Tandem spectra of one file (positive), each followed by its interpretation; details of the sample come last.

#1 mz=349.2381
big peaks (> 30 %): [331.1903	349.2382 [precursor]]
mid-size peaks (5–30 %): [81.0702 [C6H9+]	93.0700 [C7H9+]	95.0857 [C7H11+]	107.0857 [C8H11+]	109.1013 [C8H13+]	119.0856 [C9H11+]	121.0649 [C8H9O+]	121.1014 [C9H13+]	133.1013 [C10H13+]	135.1169 [C10H15+]	145.1013 [C11H13+]	147.1171 [C11H15+]	159.1171 [C12H15+]	243.1744 [C17H23O+]	285.1852 [C19H25O2+]	289.1794 [C18H25O3+]	295.2039 [C21H27O+]	303.1951 [C19H27O3+]	313.2159 [C21H29O2+]	331.2274 [C21H31O3+]]
Call: Ion formula C21H33O4+; adduct and structure open. Confidence 1.00. Retention time: 3.0 min.

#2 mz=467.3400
big peaks (> 30 %): [81.0701 [C6H9+]	95.0856 [C7H11+]	107.0856 [C8H11+]	109.1012 [C8H13+]	123.0806 [C8H11O+]	125.0963 [C8H13O+]	141.0911 [C8H13O2+]	145.1013 [C11H13+]	180.1019	251.1792 [C19H23+]	269.1901	279.2109	281.2260	297.2206	299.2361	344.1737	377.2845 [C27H37O+]	395.2950 [C27H39O2+]	413.3060 [C27H41O3+]	414.3087]
mid-size peaks (5–30 %): [99.0805 [C6H11O+]	133.1013 [C10H13+]]
Call: C27H47O6+; most likely C27H46O6 as [M+H]+. No structure assigned. A better scan would help confirm this. Confidence 0.78. Retention time: 3.0 min.

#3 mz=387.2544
big peaks (> 30 %): [208.0971	351.2327 [C24H31O2+]	369.2429 [C24H33O3+]	387.2536 [precursor]]
mid-size peaks (5–30 %): [81.0701 [C6H9+]	93.0700 [C7H9+]	95.0857 [C7H11+]	105.0699 [C8H9+]	107.0854 [C8H11+]	119.0856 [C9H11+]	121.0650 [C8H9O+]	133.1014 [C10H13+]	145.1013 [C11H13+]	157.1015 [C12H13+]	159.1172 [C12H15+]	183.1171 [C14H15+]	185.1330 [C14H17+]	209.1330 [C16H17+]	269.1901 [C19H25O+]	287.2002 [C19H27O2+]	333.2119	370.2457]
Call: Ion formula C24H35O4+; adduct and structure open. Confidence 1.00. Retention time: 3.1 min.

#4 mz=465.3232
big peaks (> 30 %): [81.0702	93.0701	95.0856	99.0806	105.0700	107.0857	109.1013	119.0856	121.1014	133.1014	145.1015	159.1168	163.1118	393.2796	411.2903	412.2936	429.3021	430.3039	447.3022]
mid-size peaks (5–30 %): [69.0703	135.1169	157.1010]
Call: Precursor loses 2 H2O to 429.3021, 3 H2O to 411.2903. Low-mass fragments fit 159.1168 C12H15+, 157.1010 C12H13+, 145.1015 C11H13+, 135.1169 C10H15+, 133.1014 C10H13+, 121.1014 C9H13+, 119.0856 C9H11+, 109.1013 C8H13+, 107.0857 C8H11+, 105.0700 C8H9+, 95.0856 C7H11+, 93.0701 C7H9+, 81.0702 C6H9+, 69.0703 C5H9+. No confident formula. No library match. Retention time: 3.1 min.

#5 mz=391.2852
big peaks (> 30 %): [355.2637 [C24H35O2+]	356.2670]
mid-size peaks (5–30 %): [81.0690 [C6H9+]	93.0687	95.0843	105.0686	107.0843	119.0856 [C9H11+]	121.1013 [C9H13+]	133.1013 [C10H13+]	135.1170 [C10H15+]	145.1014 [C11H13+]	147.1169 [C11H15+]	149.0236 [C8H5O3+]	159.1171 [C12H15+]	161.1328 [C12H17+]	173.1326 [C13H17+]	199.1483 [C15H19+]	213.1642 [C16H21+]	343.2635 [C23H35O2+]	373.2747 [C24H37O3+]	374.2781]
Call: [M+H-H2O]+ of C24H40O5; probably cholic acid, CC(CCC(=O)O)C1CCC2C3C(O)CC4CC(O)CCC4(C)C3CC(O)C12C or a near isomer. Confidence 0.74. Retention time: 3.2 min.
Possible structures (probability): cholic acid, CC(CCC(=O)O)C1CCC2C3C(O)CC4CC(O)CCC4(C)C3CC(O)C12C as [M+H-H2O]+, p=0.35 | CC(CCC(=O)O)C1CCC2C3CCC4CC(O)CCC4(C)C34OC4CC12C as [M+H]+, p=0.04 | 3beta-Hydroxy-11-oxo-5beta-cholan-24-oic Acid, CC(CCC(=O)O)C1CCC2C3CCC4CC(O)CCC4(C)C3C(=O)CC12C as [M+H]+, p=0.04 | CC(CCC(=O)O)C1CCC2C3C(O)CC4CC(O)CCC4(C)C3C(O)CC12C as [M+H-H2O]+, p=0.04 | 3alpha,12alpha,15alpha-Trihydroxy-5beta-cholan-24-oic Acid, CC(CCC(=O)O)C1CC(O)C2C3CCC4CC(O)CCC4(C)C3CC(O)C12C as [M+H-H2O]+, p=0.04 | none of these, p=0.49

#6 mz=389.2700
big peaks (> 30 %): [95.0856 [C7H11+]	335.2372 [C24H31O+]	353.2481 [C24H33O2+]	354.2512	371.2588 [C24H35O3+]]
mid-size peaks (5–30 %): [81.0702 [C6H9+]	93.0700 [C7H9+]	105.0700 [C8H9+]	107.0856 [C8H11+]	109.1013 [C8H13+]	119.0856 [C9H11+]	121.1012 [C9H13+]	131.0858 [C10H11+]	133.1014 [C10H13+]	145.1013 [C11H13+]	147.1170 [C11H15+]	157.1015 [C12H13+]	159.1171 [C12H15+]	173.1328 [C13H17+]	197.1327 [C15H17+]	211.1484 [C16H19+]	372.2621]
Call: [M+H-2H2O]+ of C24H40O6; probably CC(CCC(=O)O)C1CCC2C3C(O)C(O)C4CC(O)CCC4(C)C3CC(O)C12C or a near isomer. Confidence 0.82. Retention time: 3.3 min.
Possible structures (probability): 3beta,7alpha,12alpha-Trihydroxychol-5-en-24-oic Acid, CC(CCC(=O)O)C1CCC2C3C(O)C=C4CC(O)CCC4(C)C3CC(O)C12C as [M+H-H2O]+, p=0.11 | CC(CCC(=O)O)C1CCC2C3C(O)C(O)C4CC(O)CCC4(C)C3CC(O)C12C as [M+H-2H2O]+, p=0.05 | CC(CCC(=O)O)C1CCC2C3C(=O)C(O)C4CC(O)CCC4(C)C3CCC12C as [M+H-H2O]+, p=0.04 | none of these, p=0.80

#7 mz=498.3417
big peaks (> 30 %): [75.0266	95.0856 [C7H11+]	108.0477	409.2737 [C27H37O3+]	427.2838 [C27H39O4+]	445.2947 [C27H41O5+]]
mid-size peaks (5–30 %): [81.0701 [C6H9+]	107.0856 [C8H11+]	109.1012 [C8H13+]	119.0857 [C9H11+]	121.1011 [C9H13+]	133.1011 [C10H13+]	157.1013 [C12H13+]	159.1171 [C12H15+]	166.0862 [C9H12NO2+]	251.1799 [C19H23+]	279.2093	297.2195	391.2617	398.3069 [C26H40NO2+]	410.2776	428.2879]
Call: Best ion formula, uncertain: C27H48NO7+. A better scan would help confirm this. Confidence 0.84. Retention time: 3.3 min.

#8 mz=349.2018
big peaks (> 30 %): [109.1013 [C8H13+]	164.1071	166.0863	180.1019	224.1285	269.1897 [C19H25O+]	285.1845 [C19H25O2+]	289.1791 [C18H25O3+]	303.1946 [C19H27O3+]	331.1903 [C20H27O4+]	349.1998 [precursor]]
mid-size peaks (5–30 %): [81.0700 [C6H9+]	95.0856 [C7H11+]	107.0856 [C8H11+]	145.1013 [C11H13+]	175.1119 [C12H15O+]	206.1178	225.1640 [C17H21+]	243.1738 [C17H23O+]	251.1799 [C19H23+]	267.1740 [C19H23O+]	313.1770]
Call: Best ion formula, uncertain: C20H29O5+. Confidence 0.79. Retention time: 3.4 min.

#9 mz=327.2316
big peaks (> 30 %): [202.0838	253.1950 [C19H25+]	327.2308 [precursor]]
mid-size peaks (5–30 %): [81.0701 [C6H9+]	93.0700 [C7H9+]	95.0855 [C7H11+]	105.0699 [C8H9+]	107.0856 [C8H11+]	119.0856 [C9H11+]	121.1011 [C9H13+]	131.0855 [C10H11+]	133.1012 [C10H13+]	145.1012 [C11H13+]	147.1168 [C11H15+]	157.1013 [C12H13+]	159.1169 [C12H15+]	161.1326 [C12H17+]	173.1325 [C13H17+]	185.1324 [C14H17+]	254.1990	281.2254 [C21H29+]	309.2213 [C22H29O+]]
Call: Ion formula C22H31O2+; adduct and structure open. Confidence 1.00. Retention time: 3.4 min.

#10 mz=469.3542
big peaks (> 30 %): [81.0701 [C6H9+]	85.0649 [C5H9O+]	93.0700 [C7H9+]	95.0856 [C7H11+]	107.0856 [C8H11+]	109.1012 [C8H13+]	119.0855 [C9H11+]	121.1012 [C9H13+]	125.0961 [C8H13O+]	145.1012 [C11H13+]	147.1169 [C11H15+]	157.1013 [C12H13+]	159.1169 [C12H15+]	173.1324 [C13H17+]	199.1483 [C15H19+]	323.2364	341.2477	345.1447	359.2587	379.3008 [C27H39O+]	397.3112 [C27H41O2+]	415.3228 [C27H43O3+]]
Call: Best ion formula, uncertain: C27H49O6+. A better scan would help confirm this. Confidence 0.76. Retention time: 3.5 min.

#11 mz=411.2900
big peaks (> 30 %): [81.0701 [C6H9+]	95.0856 [C7H11+]	105.0698 [C8H9+]	107.0856 [C8H11+]	109.1013 [C8H13+]	121.1013 [C9H13+]	131.0856 [C10H11+]	145.1012 [C11H13+]	147.1169 [C11H15+]	148.0040	157.1013 [C12H13+]	159.1173 [C12H15+]	171.1167 [C13H15+]	356.2581	411.2872 [precursor]]
mid-size peaks (5–30 %): [93.0700 [C7H9+]	119.0856 [C9H11+]	133.1014 [C10H13+]	135.1168 [C10H15+]	251.1800 [C19H23+]	253.1948 [C19H25+]	393.2762]
Call: Ion formula C27H39O3+; adduct and structure open. Confidence 1.00. Retention time: 3.7 min.

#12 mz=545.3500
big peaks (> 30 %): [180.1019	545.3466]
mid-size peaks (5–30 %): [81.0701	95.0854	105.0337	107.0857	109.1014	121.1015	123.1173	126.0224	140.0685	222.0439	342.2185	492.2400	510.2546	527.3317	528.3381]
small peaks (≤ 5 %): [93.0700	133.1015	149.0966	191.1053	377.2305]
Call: Low-mass fragments fit 133.1015 C10H13+, 123.1173 C9H15+, 121.1015 C9H13+, 109.1014 C8H13+, 107.0857 C8H11+, 95.0854 C7H11+, 93.0700 C7H9+, 81.0701 C6H9+. No confident formula. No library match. Retention time: 3.7 min.

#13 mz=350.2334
big peaks (> 30 %): [251.1796 [C19H23+]	269.1899 [C19H25O+]	315.1956 [C20H27O3+]]
mid-size peaks (5–30 %): [175.1119 [C12H15O+]	195.1170	252.1830	270.1933	297.1850 [C20H25O2+]	316.1988]
small peaks (≤ 5 %): [213.1276	257.1899 [C18H25O+]]
Call: Tentatively CC(C)(O)c1ccc2c(c1)C(O)CC1C(C)(C(=O)O)CCCC21C or a related isomer (C20H28O4, [M+NH4]+). Confidence 0.65. Retention time: 3.8 min.
Possible structures for C20H28O4 [M+NH4]+ (probability): CC(C)(O)c1ccc2c(c1)C(O)CC1C(C)(C(=O)O)CCCC21C, p=0.28 | CC(CO)c1ccc2c(c1)C(O)CC1C(C)(C(=O)O)CCCC21C, p=0.12 | 1beta,7beta-Dihydroxydehydroabietic acid, CC(C)c1ccc2c(c1)C(O)CC1C(C)(C(=O)O)CCC(O)C21C, p=0.05 | CC(C)(O)c1ccc2c(c1)CCC1C(C)(C(=O)O)CCC(O)C21C, p=0.03 | CC(O)(CO)c1ccc2c(c1)CCC1C(C)(C(=O)O)CCCC21C, p=0.03 | none of these, p=0.49

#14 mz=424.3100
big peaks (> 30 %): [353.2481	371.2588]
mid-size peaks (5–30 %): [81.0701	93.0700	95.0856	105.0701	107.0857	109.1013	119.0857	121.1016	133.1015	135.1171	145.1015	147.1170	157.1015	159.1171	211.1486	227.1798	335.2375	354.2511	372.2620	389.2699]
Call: Low-mass fragments fit 159.1171 C12H15+, 157.1015 C12H13+, 147.1170 C11H15+, 145.1015 C11H13+, 135.1171 C10H15+, 133.1015 C10H13+, 121.1016 C9H13+, 119.0857 C9H11+, 109.1013 C8H13+, 107.0857 C8H11+, 105.0701 C8H9+, 95.0856 C7H11+, 93.0700 C7H9+, 81.0701 C6H9+. No confident formula. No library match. Retention time: 3.8 min.

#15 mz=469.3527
big peaks (> 30 %): [81.0701 [C6H9+]	93.0700 [C7H9+]	95.0856 [C7H11+]	105.0698 [C8H9+]	107.0857 [C8H11+]	109.1013 [C8H13+]	119.0856 [C9H11+]	121.1012 [C9H13+]	133.1010 [C10H13+]	145.1013 [C11H13+]	147.1170 [C11H15+]	157.1014 [C12H13+]	159.1171 [C12H15+]	173.1328 [C13H17+]	199.1482 [C15H19+]	253.1953 [C19H25+]	323.2370	341.2481	359.2587	379.2998 [C27H39O+]	397.3114 [C27H41O2+]	415.3217 [C27H43O3+]]
Call: C27H49O6+; most likely C27H48O6 as [M+H]+. No structure assigned. A better scan would help confirm this. Confidence 0.75. Retention time: 3.9 min.

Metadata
Organism: Rattus norvegicus
Acquired on: Q Exactive
Study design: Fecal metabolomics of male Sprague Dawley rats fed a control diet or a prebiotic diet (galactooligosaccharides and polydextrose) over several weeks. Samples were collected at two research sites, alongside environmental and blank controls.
This injection: material: feces
Study: ONR RatStudy
